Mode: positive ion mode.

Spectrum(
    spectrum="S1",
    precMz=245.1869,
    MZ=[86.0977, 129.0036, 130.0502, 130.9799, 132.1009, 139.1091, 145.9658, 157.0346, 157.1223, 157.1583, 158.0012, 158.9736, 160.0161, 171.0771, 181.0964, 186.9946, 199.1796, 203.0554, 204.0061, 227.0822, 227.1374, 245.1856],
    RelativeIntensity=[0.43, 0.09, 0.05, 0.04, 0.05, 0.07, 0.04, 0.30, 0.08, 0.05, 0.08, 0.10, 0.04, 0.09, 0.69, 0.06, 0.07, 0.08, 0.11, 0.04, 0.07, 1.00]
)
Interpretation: Ion C12H25N2O3+, likely [M+H]+ of C12H24N2O3; structure open. Retention 591 s.

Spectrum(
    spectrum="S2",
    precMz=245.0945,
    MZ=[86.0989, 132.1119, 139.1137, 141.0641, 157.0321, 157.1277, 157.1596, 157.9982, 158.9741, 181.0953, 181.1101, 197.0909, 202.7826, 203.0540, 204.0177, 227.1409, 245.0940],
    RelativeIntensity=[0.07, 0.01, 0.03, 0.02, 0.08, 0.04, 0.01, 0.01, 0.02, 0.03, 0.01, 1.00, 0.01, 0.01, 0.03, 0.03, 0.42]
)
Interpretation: Best ion formula, uncertain: C10H17N2O3S+. A better scan would help confirm this. Retention 608 s.
Fragment ions: 157.0321: C7H9O2S+ | 197.0909: C9H13N2O3+ | 245.0940: C10H17N2O3S+ precursor
Candidates for C10H16N2O3S [M+H]+, with the chance of each: CSCCC1NC(=O)C2CC(O)CN2C1=O (20%) | CSCCC1N=C(O)C2CCC(O)N2C1=O (in silico) (3%) | other (77%)

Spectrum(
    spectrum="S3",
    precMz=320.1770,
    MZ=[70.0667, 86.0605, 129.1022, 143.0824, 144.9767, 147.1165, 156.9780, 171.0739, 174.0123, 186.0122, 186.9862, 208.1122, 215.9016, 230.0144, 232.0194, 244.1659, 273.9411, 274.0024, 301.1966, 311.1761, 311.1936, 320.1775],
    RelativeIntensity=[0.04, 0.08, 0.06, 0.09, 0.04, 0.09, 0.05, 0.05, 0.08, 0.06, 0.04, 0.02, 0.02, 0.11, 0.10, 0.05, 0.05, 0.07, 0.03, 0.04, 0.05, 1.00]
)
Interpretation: Small ions: 86.0605 C4H8NO+, 70.0667 C4H8N+. Commonly read as 70.0667 (proline immonium), though other structures fit. Retention 552 s.

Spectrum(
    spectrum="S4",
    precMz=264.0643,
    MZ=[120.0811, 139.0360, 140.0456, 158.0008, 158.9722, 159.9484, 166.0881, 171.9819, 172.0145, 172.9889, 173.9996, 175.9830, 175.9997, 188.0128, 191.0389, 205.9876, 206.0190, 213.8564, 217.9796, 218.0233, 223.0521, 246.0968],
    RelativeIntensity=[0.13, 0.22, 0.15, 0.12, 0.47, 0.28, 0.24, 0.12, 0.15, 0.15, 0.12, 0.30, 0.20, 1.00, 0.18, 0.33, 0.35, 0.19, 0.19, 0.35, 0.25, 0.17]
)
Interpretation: Precursor loses C2H6O to 218.0233, H3PO4 to 166.0881. Small ions: 120.0811 C8H10N+. Retention 79 s.

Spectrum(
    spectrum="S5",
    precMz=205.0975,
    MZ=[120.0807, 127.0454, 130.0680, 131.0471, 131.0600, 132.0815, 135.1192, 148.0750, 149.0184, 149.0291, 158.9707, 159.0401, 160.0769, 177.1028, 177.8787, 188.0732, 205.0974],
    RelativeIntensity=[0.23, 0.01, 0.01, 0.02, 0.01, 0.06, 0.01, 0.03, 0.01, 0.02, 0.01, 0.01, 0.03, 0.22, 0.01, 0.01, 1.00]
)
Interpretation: Ion C11H13N2O2+, likely [M+H]+ of C11H12N2O2; structure open. Retention 637 s.
Fragment ions: 120.0807: C8H10N+ | 131.0600: C8H7N2+ | 132.0815: C9H10N+ | 148.0750: C9H10NO+ | 160.0769: C10H10NO+ | 177.1028: C10H13N2O+ | 205.0974: C11H13N2O2+ precursor
Candidates for C11H12N2O2 [M+H]+, with the chance of each: O=C1CNC(=O)C(Cc2ccccc2)N1 (8%) | N-(2-oxo-4-phenylpyrrolidin-3-yl)formamide, O=CNC1C(=O)NCC1c1ccccc1 (3%) | other (89%)

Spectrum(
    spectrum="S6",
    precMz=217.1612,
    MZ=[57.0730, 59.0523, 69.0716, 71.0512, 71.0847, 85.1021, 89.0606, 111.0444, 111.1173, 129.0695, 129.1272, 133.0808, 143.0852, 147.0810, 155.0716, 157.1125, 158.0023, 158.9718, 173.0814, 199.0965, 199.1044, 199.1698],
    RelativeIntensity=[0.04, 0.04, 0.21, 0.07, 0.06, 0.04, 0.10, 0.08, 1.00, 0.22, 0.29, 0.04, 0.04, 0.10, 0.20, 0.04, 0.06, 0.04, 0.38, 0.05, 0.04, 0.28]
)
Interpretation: Best ion formula, uncertain: C15H21O+. Retention 630 s.
Fragment ions: 69.0716: C5H9+ | 71.0847: C5H11+ | 85.1021: C6H13+ | 111.1173: C8H15+ | 129.0695: C10H9+ | 129.1272: C8H17O+ | 147.0810: C10H11O+

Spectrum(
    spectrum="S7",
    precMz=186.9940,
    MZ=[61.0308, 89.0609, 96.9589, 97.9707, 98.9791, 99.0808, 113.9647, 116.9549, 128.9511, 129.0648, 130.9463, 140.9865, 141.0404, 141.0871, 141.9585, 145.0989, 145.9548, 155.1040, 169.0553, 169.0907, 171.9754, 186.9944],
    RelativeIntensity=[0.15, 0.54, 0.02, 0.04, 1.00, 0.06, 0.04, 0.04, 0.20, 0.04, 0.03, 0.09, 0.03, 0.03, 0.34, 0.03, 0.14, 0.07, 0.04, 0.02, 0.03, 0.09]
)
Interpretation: Reads as inorganic or metal-containing ion. Retention 60 s.

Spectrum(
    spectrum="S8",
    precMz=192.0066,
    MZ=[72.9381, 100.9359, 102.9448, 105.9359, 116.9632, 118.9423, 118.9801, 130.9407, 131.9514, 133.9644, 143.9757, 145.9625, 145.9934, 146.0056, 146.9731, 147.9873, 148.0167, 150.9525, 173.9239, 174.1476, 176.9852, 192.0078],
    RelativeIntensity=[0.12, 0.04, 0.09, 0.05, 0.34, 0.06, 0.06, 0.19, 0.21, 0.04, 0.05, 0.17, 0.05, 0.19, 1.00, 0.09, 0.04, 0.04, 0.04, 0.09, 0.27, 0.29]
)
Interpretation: Reads as inorganic or metal-containing ion. Retention 84 s.

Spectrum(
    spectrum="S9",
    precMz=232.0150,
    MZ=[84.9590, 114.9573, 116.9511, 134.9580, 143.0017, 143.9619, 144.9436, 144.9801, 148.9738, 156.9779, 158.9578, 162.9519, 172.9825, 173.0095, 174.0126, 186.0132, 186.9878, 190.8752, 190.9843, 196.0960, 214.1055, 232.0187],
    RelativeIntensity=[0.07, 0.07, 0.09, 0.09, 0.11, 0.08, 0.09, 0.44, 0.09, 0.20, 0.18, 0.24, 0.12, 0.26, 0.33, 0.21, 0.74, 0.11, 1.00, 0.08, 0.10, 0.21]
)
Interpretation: Reads as inorganic or metal-containing ion. Retention 74 s.

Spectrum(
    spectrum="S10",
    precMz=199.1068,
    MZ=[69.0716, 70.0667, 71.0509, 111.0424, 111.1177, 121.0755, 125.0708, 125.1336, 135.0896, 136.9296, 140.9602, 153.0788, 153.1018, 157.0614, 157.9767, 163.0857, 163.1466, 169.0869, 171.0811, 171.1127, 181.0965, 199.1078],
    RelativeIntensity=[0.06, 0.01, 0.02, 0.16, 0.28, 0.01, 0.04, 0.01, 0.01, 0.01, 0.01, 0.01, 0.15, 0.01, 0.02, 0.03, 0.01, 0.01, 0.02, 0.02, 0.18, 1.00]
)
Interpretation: Ion C9H15N2O3+, likely [M+H]+ of C9H14N2O3; structure open. Retention 83 s.
Fragment ions: 69.0716: C5H9+ | 111.1177: C8H15+ | 125.0708: C6H9N2O+ | 153.1018: C8H13N2O+ | 163.0857: C9H11N2O+ | 171.1127: C8H15N2O2+ | 181.0965: C9H13N2O2+ | 199.1078: C9H15N2O3+ precursor

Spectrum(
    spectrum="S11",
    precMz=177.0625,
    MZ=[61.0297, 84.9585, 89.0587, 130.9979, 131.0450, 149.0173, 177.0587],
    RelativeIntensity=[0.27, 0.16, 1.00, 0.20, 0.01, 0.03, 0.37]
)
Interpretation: Candidate ion formulas, none certain: C4H9N4O4+, score 0.21. Retention 21 s.

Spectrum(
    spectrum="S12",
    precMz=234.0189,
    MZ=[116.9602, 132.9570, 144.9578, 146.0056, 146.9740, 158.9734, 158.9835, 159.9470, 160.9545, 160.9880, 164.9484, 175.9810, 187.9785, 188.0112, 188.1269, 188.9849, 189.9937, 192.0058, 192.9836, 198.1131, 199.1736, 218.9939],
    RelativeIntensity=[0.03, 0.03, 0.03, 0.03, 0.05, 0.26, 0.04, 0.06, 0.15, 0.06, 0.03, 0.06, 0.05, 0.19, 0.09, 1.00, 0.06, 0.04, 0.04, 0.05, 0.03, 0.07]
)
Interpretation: Reads as inorganic or metal-containing ion. Retention 72 s.

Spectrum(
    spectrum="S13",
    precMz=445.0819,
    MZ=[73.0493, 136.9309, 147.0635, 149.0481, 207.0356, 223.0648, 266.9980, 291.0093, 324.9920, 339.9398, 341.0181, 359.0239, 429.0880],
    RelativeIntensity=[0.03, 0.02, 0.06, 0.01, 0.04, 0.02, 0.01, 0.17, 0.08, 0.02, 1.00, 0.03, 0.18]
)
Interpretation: Reads as siloxane background ion. Retention 71 s.

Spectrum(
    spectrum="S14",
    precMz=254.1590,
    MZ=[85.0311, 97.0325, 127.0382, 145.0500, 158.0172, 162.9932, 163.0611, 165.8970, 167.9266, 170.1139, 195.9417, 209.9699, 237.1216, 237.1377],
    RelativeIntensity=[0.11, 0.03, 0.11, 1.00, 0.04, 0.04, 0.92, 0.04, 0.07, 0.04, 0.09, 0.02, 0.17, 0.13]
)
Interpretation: Best ion formula, uncertain: C10H24NO6+. A better scan would help confirm this. Much of the strong signal is not assigned to this ion. Retention 569 s.

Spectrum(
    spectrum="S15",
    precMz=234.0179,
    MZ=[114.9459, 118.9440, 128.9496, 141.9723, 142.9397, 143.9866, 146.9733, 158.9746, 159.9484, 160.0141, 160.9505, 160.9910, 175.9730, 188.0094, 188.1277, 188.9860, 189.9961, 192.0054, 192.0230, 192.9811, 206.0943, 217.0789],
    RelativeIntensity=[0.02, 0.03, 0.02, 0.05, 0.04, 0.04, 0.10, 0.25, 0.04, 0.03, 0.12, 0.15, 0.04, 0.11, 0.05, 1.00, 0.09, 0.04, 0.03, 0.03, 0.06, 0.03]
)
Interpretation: Reads as inorganic or metal-containing ion. A better scan would help confirm this. Retention 77 s.

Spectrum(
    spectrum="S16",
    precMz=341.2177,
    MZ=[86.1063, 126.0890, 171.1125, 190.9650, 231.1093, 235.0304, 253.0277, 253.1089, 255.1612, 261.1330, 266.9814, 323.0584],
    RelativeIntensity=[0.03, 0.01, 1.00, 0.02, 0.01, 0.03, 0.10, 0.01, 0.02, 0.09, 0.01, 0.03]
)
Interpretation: Possibly a dimer of the ion at 171.1125. Candidate ion formulas, none certain: C16H29N4O4+, score 0.12. Retention 562 s.

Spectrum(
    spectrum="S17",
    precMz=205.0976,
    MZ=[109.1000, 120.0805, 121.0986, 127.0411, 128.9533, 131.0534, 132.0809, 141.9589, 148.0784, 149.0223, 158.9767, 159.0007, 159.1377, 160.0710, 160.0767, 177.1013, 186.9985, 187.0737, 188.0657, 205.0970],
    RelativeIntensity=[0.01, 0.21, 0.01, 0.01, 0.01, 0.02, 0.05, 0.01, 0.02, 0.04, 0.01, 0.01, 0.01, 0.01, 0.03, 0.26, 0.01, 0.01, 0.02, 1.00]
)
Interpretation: Ion C11H13N2O2+, likely [M+H]+ of C11H12N2O2; structure open. Retention 631 s.
Fragment ions: 120.0805: C8H10N+ | 132.0809: C9H10N+ | 160.0767: C10H10NO+ | 177.1013: C10H13N2O+ | 205.0970: C11H13N2O2+ precursor
Candidates for C11H12N2O2 [M+H]+, with the chance of each: O=C1CNC(=O)C(Cc2ccccc2)N1 (8%) | N-(2-oxo-4-phenylpyrrolidin-3-yl)formamide, O=CNC1C(=O)NCC1c1ccccc1 (3%) | other (89%)

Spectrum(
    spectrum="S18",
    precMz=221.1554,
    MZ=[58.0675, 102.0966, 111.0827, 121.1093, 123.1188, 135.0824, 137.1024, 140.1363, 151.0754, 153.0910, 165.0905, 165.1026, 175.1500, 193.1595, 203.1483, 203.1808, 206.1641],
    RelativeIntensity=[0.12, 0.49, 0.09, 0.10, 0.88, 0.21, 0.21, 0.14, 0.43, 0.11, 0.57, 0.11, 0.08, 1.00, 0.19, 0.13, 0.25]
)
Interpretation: Best ion formula, uncertain: C14H21O2+. Retention 636 s.

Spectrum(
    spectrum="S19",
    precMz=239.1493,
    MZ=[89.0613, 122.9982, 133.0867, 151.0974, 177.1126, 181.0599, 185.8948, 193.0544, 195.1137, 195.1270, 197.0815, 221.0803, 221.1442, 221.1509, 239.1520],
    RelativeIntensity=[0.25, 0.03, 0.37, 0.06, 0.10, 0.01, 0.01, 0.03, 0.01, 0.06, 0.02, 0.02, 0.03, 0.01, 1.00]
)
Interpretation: Likely pentaethylene glycol, OCCOCCOCCOCCOCCO (C10H22O6, [M+H]+). Likely class: Organooxygen compounds. Retention 608 s.
Fragment ions: 89.0613: C4H9O2+ (*CCOCCO) | 133.0867: C6H13O3+ (*CCOCCOCCO) | 151.0974: C6H15O4+ (*OCCOCCOCCO) | 177.1126: C8H17O4+ (*CCOCCOCCOCCO) | 239.1520: C10H23O6+ precursor
Candidates for C10H22O6 [M+H]+, with the chance of each: pentaethylene glycol, OCCOCCOCCOCCOCCO (87%) | other (13%)

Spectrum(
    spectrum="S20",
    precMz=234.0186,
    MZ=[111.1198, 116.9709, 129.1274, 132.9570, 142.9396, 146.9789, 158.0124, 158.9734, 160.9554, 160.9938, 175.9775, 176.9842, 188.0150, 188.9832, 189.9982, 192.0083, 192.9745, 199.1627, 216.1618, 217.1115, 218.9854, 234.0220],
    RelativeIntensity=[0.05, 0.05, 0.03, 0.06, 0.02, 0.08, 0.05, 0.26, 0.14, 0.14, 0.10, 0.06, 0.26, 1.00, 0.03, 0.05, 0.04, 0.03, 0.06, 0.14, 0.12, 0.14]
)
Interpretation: Reads as inorganic or metal-containing ion. Retention 643 s.

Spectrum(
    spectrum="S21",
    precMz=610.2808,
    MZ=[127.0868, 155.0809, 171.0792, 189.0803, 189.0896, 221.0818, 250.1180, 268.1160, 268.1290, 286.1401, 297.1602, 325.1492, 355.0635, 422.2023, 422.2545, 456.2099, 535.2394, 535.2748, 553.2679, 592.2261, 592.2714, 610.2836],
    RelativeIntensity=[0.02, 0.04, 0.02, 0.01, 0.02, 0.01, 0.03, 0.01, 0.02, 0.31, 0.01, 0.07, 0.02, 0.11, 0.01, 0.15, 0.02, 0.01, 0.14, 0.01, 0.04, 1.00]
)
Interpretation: [M+H]+ of C26H39N7O10; a weak lead is NCC(=O)N1CCCC1C(=O)N1CC(O)CC1C(=O)NCC(=O)N1CCCC1C(=O)N1CC(O)CC1C(=O)NCC(=O)O or something close to it. Retention 573 s.
Fragment ions: 127.0868: C6H11N2O+ | 155.0809: C7H11N2O2+ | 250.1180: C12H16N3O3+ | 535.2394: C25H35N4O9+ | 553.2679: C24H37N6O9+ | 592.2714: C26H38N7O9+ | 610.2836: C26H40N7O10+ precursor
Candidates for C26H39N7O10 [M+H]+, with the chance of each: NCC(=O)N1CCCC1C(=O)N1CC(O)CC1C(=O)NCC(=O)N1CCCC1C(=O)N1CC(O)CC1C(=O)NCC(=O)O (65%) | other (35%)

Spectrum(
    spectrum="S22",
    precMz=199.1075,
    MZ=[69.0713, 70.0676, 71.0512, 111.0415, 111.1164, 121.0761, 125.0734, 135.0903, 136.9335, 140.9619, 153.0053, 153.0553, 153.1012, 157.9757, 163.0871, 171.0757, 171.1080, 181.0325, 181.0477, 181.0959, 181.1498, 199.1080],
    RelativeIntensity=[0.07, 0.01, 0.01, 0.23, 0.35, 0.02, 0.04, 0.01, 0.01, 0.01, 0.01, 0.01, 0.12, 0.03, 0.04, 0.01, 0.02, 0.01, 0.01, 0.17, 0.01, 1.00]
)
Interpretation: Ion C9H15N2O3+, likely [M+H]+ of C9H14N2O3; structure open. Retention 69 s.
Fragment ions: 69.0713: C5H9+ | 111.1164: C8H15+ | 121.0761: C7H9N2+ | 153.1012: C8H13N2O+ | 163.0871: C9H11N2O+ | 181.0959: C9H13N2O2+ | 199.1080: C9H15N2O3+ precursor

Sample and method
Mass spectrometer: TripleTOF 5600
Method: TripleTOF 5600+ positive, Phenyl-Hexyl nanoLC
Material: culture medium
Treatment: 5.13 M NaCl
Run type: medium control
Study: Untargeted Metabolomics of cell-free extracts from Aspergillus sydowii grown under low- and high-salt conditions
